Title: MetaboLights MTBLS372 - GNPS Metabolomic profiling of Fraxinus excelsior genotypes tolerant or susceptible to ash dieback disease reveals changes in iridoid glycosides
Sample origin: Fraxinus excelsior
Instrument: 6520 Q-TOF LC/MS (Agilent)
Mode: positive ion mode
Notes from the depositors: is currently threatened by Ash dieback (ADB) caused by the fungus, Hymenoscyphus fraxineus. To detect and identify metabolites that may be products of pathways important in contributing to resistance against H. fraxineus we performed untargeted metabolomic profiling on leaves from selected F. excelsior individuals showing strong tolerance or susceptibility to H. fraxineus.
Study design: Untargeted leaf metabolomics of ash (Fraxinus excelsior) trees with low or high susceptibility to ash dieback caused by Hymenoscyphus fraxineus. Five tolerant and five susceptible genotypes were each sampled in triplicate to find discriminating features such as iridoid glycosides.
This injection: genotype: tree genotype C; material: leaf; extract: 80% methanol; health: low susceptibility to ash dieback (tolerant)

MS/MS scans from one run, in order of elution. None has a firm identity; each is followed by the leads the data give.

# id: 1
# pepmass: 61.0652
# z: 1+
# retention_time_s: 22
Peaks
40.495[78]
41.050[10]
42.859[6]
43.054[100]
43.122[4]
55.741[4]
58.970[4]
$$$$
Ion formula probably C3H9O+. This scan alone may not settle the call.
Ranked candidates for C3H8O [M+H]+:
  propan-2-ol, CC(C)O: 0.21
  Methoxyethane, CCOC: 0.06
  not listed: 0.73
Annotated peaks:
  43.054: C3H7+ loss of H2O

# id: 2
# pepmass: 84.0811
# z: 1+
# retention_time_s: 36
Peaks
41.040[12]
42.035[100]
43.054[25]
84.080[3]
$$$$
Ion C5H10N+, likely [M+H]+ of C5H9N; structure open.
Ranked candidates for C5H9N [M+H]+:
  Isovaleronitrile, CC(C)CC#N: 0.16
  not listed: 0.84
Annotated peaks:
  42.035: C2H4N+ loss of C3H6
  43.054: C3H7+ loss of C2H3N
  84.080: C5H10N+ precursor

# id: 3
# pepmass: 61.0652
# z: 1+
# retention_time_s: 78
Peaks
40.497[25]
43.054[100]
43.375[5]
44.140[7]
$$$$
Ion formula probably C3H9O+. This scan alone may not settle the call.
Ranked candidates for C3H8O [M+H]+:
  propan-2-ol, CC(C)O: 0.22
  not listed: 0.78
Annotated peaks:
  43.054: C3H7+ loss of H2O

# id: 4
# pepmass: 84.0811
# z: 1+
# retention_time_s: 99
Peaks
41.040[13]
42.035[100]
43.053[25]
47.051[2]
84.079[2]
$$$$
Ion C5H10N+, likely [M+H]+ of C5H9N; structure open.
Ranked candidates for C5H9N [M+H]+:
  Isovaleronitrile, CC(C)CC#N: 0.16
  not listed: 0.84
Annotated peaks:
  42.035: C2H4N+ loss of C3H6
  43.053: C3H7+ loss of C2H3N

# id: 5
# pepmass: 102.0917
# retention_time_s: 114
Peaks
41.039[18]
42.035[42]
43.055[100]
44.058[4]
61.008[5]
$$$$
Ion formula probably C5H12NO+.
Annotated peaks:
  41.039: C3H5+ loss of C2H7NO
  42.035: C2H4N+ loss of C3H8O
  43.055: C3H7+ loss of C2H5NO

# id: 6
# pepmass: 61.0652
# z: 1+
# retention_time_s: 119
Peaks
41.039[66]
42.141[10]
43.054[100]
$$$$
The ion is C3H9O+. This scan alone may not settle the call.
Ranked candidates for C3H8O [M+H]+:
  propan-2-ol, CC(C)O: 0.21
  Methoxyethane, CCOC: 0.05
  not listed: 0.74
Annotated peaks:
  43.054: C3H7+ loss of H2O

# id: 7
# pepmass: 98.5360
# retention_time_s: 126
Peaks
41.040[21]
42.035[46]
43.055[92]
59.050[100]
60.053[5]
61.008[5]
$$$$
Unknown.

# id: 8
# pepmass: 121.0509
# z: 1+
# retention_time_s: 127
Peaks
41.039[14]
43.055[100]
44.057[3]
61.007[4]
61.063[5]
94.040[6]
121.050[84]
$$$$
The ion is C5H5N4+. Much of the strong signal is not assigned to this ion.

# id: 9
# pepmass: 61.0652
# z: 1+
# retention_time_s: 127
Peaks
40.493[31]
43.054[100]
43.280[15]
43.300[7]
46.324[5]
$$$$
Ion formula probably C3H9O+. This scan alone may not settle the call.
Ranked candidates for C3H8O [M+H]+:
  propan-2-ol, CC(C)O: 0.20
  Methoxyethane, CCOC: 0.03
  not listed: 0.77
Annotated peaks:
  43.054: C3H7+ loss of H2O

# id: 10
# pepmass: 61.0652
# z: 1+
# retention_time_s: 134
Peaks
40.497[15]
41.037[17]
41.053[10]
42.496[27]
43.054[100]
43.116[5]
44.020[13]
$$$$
Ion formula probably C3H9O+. This scan alone may not settle the call.
Ranked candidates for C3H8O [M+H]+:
  propan-2-ol, CC(C)O: 0.20
  Methoxyethane, CCOC: 0.03
  not listed: 0.77
Annotated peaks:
  43.054: C3H7+ loss of H2O

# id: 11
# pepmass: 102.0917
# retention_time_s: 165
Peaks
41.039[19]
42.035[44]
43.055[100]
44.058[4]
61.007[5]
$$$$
Ion formula probably C5H12NO+.
Annotated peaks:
  41.039: C3H5+ loss of C2H7NO
  42.035: C2H4N+ loss of C3H8O
  43.055: C3H7+ loss of C2H5NO

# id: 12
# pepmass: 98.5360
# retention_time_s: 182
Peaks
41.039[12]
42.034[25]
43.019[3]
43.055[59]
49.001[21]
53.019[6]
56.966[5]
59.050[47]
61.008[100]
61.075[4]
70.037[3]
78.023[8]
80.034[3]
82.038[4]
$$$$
No confident match or formula.

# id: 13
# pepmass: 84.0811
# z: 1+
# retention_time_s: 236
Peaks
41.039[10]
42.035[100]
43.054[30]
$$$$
Ion C5H10N+, likely [M+H]+ of C5H9N; structure open.
Ranked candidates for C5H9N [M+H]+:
  Isovaleronitrile, CC(C)CC#N: 0.21
  not listed: 0.79
Annotated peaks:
  41.039: C3H5+ loss of C2H5N
  42.035: C2H4N+ loss of C3H6
  43.054: C3H7+ loss of C2H3N

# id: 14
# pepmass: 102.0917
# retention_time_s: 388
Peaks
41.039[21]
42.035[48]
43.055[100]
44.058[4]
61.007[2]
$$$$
Ion formula probably C5H12NO+.
Annotated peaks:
  41.039: C3H5+ loss of C2H7NO
  42.035: C2H4N+ loss of C3H8O
  43.055: C3H7+ loss of C2H5NO

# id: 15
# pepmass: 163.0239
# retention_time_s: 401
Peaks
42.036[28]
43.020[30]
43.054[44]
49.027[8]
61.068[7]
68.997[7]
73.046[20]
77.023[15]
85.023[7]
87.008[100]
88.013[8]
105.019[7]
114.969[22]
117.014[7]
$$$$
Ion C5H7O6+, likely [M+H]+ of C5H6O6; structure open.
Ranked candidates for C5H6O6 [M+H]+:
  3-(carboxymethoxy)-3-oxopropanoic acid, O=C(O)COC(=O)CC(=O)O: 0.21
  methyl (2-oxo-1,3-dioxolan-4-yl) carbonate, COC(=O)OC1COC(=O)O1: 0.06
  5,6-dihydroxy-1,3-dioxepane-4,7-dione, O=C1OCOC(=O)C(O)C1O: 0.04
  not listed: 0.69
Annotated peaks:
  49.027: CH5O2+ loss of C4H2O4
  68.997: C3HO2+ loss of C2H6O4
  77.023: C2H5O3+ loss of C3H2O3
  87.008: C3H3O3+ loss of C2H4O3
  105.019: C3H5O4+ loss of C2H2O2

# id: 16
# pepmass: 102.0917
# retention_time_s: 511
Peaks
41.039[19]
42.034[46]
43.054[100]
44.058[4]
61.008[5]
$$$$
Ion formula probably C5H12NO+.
Annotated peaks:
  41.039: C3H5+ loss of C2H7NO
  42.034: C2H4N+ loss of C3H8O
  43.054: C3H7+ loss of C2H5NO

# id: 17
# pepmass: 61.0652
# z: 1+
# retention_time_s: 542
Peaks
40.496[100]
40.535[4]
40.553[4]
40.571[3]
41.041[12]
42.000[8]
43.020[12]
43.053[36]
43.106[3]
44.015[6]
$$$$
Ion formula probably C3H9O+. This scan alone may not settle the call. Much of the strong signal is not assigned to this ion.

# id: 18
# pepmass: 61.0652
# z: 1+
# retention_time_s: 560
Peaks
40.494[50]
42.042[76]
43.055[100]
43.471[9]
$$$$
Ion formula probably C3H9O+. This scan alone may not settle the call.

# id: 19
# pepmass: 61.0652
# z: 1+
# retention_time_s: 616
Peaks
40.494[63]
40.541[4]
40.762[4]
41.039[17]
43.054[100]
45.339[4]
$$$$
The ion is C3H9O+. This scan alone may not settle the call.
Ranked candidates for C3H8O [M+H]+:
  Methoxyethane, CCOC: 0.25
  propan-2-ol, CC(C)O: 0.07
  1-propanol, CCCO: 0.03
  not listed: 0.65
Annotated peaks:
  43.054: C3H7+ loss of H2O

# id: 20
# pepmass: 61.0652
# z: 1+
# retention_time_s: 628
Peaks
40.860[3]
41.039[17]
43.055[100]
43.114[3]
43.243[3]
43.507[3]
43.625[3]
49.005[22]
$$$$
The ion is C3H9O+. This scan alone may not settle the call.
Ranked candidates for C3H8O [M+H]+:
  Methoxyethane, CCOC: 0.25
  propan-2-ol, CC(C)O: 0.07
  1-propanol, CCCO: 0.03
  not listed: 0.65
Annotated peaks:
  43.055: C3H7+ loss of H2O

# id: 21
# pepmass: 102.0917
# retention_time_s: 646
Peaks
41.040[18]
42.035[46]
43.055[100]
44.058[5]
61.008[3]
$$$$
Ion formula probably C5H12NO+.
Annotated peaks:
  41.040: C3H5+ loss of C2H7NO
  42.035: C2H4N+ loss of C3H8O
  43.055: C3H7+ loss of C2H5NO

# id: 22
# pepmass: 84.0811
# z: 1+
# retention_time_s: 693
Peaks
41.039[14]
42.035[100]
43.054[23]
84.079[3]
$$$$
Ion C5H10N+, likely [M+H]+ of C5H9N; structure open.
Ranked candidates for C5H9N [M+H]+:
  Isovaleronitrile, CC(C)CC#N: 0.21
  not listed: 0.79
Annotated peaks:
  41.039: C3H5+ loss of C2H5N
  42.035: C2H4N+ loss of C3H6
  43.054: C3H7+ loss of C2H3N

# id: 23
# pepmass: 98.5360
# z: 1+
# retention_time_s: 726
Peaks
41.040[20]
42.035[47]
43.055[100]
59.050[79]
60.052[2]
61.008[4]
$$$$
Not annotated.

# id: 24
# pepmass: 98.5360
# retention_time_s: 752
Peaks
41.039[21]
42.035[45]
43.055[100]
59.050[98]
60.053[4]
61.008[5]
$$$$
No annotation.

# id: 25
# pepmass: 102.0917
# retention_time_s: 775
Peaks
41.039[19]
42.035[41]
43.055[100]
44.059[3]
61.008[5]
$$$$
Ion formula probably C5H12NO+.
Annotated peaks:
  41.039: C3H5+ loss of C2H7NO
  42.035: C2H4N+ loss of C3H8O
  43.055: C3H7+ loss of C2H5NO

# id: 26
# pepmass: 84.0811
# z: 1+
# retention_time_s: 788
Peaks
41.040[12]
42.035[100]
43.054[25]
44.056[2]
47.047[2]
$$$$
Ion C5H10N+, likely [M+H]+ of C5H9N; structure open.
Ranked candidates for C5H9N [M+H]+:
  Isovaleronitrile, CC(C)CC#N: 0.21
  not listed: 0.79
Annotated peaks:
  42.035: C2H4N+ loss of C3H6
  43.054: C3H7+ loss of C2H3N

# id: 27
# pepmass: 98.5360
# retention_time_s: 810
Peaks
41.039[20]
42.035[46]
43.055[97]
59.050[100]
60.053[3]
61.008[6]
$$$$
Not annotated.

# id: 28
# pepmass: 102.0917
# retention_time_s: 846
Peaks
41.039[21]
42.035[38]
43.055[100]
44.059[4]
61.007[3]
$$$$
Ion formula probably C5H12NO+.
Annotated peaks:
  41.039: C3H5+ loss of C2H7NO
  42.035: C2H4N+ loss of C3H8O
  43.055: C3H7+ loss of C2H5NO

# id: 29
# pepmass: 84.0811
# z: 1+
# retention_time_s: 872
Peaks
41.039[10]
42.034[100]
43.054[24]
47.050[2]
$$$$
Ion C5H10N+, likely [M+H]+ of C5H9N; structure open.
Ranked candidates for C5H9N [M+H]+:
  Isovaleronitrile, CC(C)CC#N: 0.21
  not listed: 0.79
Annotated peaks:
  41.039: C3H5+ loss of C2H5N
  42.034: C2H4N+ loss of C3H6
  43.054: C3H7+ loss of C2H3N
